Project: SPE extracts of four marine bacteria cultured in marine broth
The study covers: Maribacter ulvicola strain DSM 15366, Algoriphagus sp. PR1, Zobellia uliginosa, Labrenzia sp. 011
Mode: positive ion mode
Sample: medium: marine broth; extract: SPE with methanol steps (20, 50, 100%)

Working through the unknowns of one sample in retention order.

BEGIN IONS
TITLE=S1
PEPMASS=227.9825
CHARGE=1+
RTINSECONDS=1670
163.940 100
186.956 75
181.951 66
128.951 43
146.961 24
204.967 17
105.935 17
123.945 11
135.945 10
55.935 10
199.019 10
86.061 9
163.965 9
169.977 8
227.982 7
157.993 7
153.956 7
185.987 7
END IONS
Likely inorganic or metal-containing ion. Confidence 0.80.

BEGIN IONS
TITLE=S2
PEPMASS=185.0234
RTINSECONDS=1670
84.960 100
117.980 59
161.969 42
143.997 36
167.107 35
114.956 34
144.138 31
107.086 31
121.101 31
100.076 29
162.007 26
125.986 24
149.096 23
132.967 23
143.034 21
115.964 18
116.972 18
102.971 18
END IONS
Formula: undetermined. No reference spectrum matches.

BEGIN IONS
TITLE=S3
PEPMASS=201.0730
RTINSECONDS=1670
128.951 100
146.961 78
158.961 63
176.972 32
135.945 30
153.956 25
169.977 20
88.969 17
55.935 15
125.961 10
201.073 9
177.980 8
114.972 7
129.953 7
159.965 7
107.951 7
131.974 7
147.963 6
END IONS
Likely inorganic or metal-containing ion. Confidence 0.80.
